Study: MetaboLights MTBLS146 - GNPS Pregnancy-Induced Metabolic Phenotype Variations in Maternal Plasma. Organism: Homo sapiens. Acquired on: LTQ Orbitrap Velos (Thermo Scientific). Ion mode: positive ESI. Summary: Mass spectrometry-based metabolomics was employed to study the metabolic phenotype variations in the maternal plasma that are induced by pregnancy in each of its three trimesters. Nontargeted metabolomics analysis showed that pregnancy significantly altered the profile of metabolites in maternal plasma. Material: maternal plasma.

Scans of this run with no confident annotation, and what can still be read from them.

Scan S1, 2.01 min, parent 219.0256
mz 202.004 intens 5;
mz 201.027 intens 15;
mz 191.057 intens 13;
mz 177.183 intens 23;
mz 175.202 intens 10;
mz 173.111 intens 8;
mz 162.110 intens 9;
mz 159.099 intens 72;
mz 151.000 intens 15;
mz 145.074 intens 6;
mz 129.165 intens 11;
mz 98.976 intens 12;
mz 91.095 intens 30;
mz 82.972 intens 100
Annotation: Likely inorganic or metal-containing ion. This scan alone may not settle the call. (p = 0.76)

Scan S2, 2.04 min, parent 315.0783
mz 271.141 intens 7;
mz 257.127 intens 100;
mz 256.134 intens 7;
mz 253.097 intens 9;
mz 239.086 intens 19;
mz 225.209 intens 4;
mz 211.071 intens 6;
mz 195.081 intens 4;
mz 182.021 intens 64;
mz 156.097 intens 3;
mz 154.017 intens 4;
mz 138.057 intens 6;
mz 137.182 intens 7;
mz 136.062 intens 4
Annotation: Best ion formula, uncertain: C10H16N2NaO8+. This scan alone may not settle the call. Some main peaks are unassigned, so the spectrum may be mixed.

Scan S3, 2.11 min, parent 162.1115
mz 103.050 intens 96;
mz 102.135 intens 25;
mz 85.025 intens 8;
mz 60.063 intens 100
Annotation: Best ion formula, uncertain: C7H16NO3+. This scan alone may not settle the call. Some main peaks are unassigned, so the spectrum may be mixed.

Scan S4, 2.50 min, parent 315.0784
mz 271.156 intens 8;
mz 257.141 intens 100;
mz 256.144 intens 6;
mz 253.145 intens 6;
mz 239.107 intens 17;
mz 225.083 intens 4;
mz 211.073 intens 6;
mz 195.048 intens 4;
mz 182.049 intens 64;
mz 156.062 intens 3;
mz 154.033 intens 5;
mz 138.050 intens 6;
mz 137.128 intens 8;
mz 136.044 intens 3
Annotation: Best ion formula, uncertain: C10H16N2NaO8+. This scan alone may not settle the call. Some main peaks are unassigned, so the spectrum may be mixed.

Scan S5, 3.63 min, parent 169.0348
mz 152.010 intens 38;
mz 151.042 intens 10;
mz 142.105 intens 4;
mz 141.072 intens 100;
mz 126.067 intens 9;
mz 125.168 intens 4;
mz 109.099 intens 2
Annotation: Best ion formula, uncertain: C5H5N4O3+. This scan alone may not settle the call. Some main peaks are unassigned, so the spectrum may be mixed.

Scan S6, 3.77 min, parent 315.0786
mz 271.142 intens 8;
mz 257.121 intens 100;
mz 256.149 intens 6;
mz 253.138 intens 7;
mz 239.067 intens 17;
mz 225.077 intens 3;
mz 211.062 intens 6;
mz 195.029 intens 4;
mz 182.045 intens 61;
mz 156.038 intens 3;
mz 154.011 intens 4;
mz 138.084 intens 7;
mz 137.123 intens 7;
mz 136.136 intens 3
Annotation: Composition C10H16N2NaO8+; not identified further. This scan alone may not settle the call. Some main peaks are unassigned, so the spectrum may be mixed.

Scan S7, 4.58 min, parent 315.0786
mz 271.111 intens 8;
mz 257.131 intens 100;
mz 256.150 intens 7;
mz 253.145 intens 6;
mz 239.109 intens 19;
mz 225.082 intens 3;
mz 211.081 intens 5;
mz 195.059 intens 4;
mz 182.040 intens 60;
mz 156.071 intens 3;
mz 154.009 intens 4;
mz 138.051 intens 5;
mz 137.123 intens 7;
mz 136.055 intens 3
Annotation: Best ion formula, uncertain: C10H16N2NaO8+. Some main peaks are unassigned, so the spectrum may be mixed.

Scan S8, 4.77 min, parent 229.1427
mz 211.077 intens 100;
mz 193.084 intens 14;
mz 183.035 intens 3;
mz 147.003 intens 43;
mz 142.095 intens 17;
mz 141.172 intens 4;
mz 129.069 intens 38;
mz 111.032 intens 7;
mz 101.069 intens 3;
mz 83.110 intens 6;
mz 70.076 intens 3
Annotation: Best ion formula, uncertain: C12H21O4+. This scan alone may not settle the call. Some main peaks are unassigned, so the spectrum may be mixed.

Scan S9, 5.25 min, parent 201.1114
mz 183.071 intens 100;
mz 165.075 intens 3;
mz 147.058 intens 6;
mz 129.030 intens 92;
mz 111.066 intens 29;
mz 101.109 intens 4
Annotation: Best ion formula, uncertain: C10H17O4+. This scan alone may not settle the call. Some main peaks are unassigned, so the spectrum may be mixed.

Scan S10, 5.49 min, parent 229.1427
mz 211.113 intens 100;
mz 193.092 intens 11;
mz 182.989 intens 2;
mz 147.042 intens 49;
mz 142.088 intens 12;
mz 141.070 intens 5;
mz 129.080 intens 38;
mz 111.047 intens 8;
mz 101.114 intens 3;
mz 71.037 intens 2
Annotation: Composition C12H21O4+; not identified further. This scan alone may not settle the call. Some main peaks are unassigned, so the spectrum may be mixed.

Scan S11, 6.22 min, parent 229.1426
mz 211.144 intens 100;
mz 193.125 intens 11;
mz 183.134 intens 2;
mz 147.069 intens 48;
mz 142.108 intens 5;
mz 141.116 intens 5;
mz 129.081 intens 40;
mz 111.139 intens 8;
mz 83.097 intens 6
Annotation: Best ion formula, uncertain: C12H21O4+. This scan alone may not settle the call. Some main peaks are unassigned, so the spectrum may be mixed.

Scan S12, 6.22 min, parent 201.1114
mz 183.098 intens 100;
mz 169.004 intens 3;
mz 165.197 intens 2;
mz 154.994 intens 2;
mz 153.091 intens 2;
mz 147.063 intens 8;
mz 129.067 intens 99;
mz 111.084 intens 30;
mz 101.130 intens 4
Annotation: Best ion formula, uncertain: C10H17O4+. This scan alone may not settle the call. Some main peaks are unassigned, so the spectrum may be mixed.

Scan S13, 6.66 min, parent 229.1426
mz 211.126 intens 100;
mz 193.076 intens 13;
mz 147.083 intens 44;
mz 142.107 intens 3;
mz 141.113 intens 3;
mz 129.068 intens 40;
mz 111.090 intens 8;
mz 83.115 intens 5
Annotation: Best ion formula, uncertain: C12H21O4+. This scan alone may not settle the call. Some main peaks are unassigned, so the spectrum may be mixed.

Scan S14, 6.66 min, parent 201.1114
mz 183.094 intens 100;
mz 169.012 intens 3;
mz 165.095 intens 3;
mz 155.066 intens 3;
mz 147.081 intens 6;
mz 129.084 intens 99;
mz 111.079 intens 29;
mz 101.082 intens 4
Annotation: Best ion formula, uncertain: C10H17O4+. This scan alone may not settle the call. Some main peaks are unassigned, so the spectrum may be mixed.

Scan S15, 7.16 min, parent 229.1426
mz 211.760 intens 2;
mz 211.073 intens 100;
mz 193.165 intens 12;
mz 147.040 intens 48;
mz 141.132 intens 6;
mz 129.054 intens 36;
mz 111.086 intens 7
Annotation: Best ion formula, uncertain: C12H21O4+. This scan alone may not settle the call. Some main peaks are unassigned, so the spectrum may be mixed.

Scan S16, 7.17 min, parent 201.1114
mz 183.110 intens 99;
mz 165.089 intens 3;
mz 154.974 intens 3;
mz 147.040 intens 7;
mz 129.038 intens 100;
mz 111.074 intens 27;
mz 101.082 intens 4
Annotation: Best ion formula, uncertain: C10H17O4+. This scan alone may not settle the call. Some main peaks are unassigned, so the spectrum may be mixed.

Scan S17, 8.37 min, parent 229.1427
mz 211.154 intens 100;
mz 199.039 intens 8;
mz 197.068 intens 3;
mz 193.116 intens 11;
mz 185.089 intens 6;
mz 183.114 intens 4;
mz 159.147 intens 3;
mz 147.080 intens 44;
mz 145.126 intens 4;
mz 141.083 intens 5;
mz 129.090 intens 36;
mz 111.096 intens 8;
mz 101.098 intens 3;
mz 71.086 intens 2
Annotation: Best ion formula, uncertain: C12H21O4+. This scan alone may not settle the call. Some main peaks are unassigned, so the spectrum may be mixed.

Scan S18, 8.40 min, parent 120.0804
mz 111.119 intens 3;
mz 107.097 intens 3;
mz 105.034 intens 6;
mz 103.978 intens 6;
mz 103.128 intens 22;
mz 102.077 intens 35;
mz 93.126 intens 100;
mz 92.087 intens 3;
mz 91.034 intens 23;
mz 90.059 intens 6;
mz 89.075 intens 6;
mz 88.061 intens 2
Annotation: Best ion formula, uncertain: C8H10N+. This scan alone may not settle the call. Some main peaks are unassigned, so the spectrum may be mixed.

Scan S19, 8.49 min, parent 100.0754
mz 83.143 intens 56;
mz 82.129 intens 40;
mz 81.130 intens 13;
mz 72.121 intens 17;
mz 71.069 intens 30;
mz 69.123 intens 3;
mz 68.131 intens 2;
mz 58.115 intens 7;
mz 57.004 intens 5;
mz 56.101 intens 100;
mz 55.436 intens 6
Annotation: Best ion formula, uncertain: C5H10NO+. Some main peaks are unassigned, so the spectrum may be mixed.

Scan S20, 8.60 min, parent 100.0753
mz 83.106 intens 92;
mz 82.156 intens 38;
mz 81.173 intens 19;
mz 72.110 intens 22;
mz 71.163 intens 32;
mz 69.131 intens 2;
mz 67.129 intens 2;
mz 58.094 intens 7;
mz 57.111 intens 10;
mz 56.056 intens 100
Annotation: Composition C5H10NO+; not identified further. This scan alone may not settle the call. Some main peaks are unassigned, so the spectrum may be mixed.

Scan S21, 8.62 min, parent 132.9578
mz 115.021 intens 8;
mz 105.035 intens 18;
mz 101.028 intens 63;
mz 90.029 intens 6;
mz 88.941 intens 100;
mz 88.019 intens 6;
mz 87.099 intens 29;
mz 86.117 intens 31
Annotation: Likely inorganic or metal-containing ion. This scan alone may not settle the call. (p = 0.62)

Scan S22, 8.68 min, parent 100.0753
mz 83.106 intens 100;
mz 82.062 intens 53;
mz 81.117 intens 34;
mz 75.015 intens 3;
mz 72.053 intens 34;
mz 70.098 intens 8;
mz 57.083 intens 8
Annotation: Composition C5H10NO+; not identified further. This scan alone may not settle the call. Some main peaks are unassigned, so the spectrum may be mixed.

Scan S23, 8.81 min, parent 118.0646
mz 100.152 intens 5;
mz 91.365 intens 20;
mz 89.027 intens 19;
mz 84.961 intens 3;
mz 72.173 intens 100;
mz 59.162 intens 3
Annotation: Best ion formula, uncertain: C8H8N+. This scan alone may not settle the call. Some main peaks are unassigned, so the spectrum may be mixed.

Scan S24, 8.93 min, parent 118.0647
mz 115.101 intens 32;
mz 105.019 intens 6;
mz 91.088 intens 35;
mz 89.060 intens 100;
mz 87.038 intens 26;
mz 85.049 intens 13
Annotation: Best ion formula, uncertain: C8H8N+. This scan alone may not settle the call. Some main peaks are unassigned, so the spectrum may be mixed.

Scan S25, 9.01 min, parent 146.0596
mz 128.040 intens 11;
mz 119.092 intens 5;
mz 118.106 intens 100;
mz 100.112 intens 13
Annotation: Best ion formula, uncertain: C9H8NO+. This scan alone may not settle the call. Some main peaks are unassigned, so the spectrum may be mixed.

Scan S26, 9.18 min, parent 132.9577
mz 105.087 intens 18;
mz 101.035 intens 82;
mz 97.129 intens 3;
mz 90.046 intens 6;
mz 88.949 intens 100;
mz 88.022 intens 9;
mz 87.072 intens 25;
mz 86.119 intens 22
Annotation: Likely inorganic or metal-containing ion. This scan alone may not settle the call. (p = 0.78)

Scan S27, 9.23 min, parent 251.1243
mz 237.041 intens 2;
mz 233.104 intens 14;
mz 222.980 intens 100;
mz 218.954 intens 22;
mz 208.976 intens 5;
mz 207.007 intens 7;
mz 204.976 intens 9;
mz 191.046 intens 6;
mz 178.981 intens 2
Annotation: Best ion formula, uncertain: C12H20NaO4+. Another ion of the same compound would help confirm this. Some main peaks are unassigned, so the spectrum may be mixed.

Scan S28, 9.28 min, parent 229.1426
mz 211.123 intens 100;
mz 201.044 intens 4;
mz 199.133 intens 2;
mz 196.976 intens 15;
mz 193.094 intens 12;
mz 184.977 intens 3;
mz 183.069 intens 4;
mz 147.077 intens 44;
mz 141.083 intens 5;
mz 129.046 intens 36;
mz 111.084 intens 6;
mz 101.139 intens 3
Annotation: Best ion formula, uncertain: C12H21O4+. This scan alone may not settle the call. Some main peaks are unassigned, so the spectrum may be mixed.

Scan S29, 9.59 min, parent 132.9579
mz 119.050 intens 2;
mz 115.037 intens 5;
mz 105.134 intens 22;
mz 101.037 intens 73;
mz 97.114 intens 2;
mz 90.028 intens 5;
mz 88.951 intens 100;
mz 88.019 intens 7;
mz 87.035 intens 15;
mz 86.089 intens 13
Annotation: Likely inorganic or metal-containing ion. This scan alone may not settle the call. (p = 0.72)
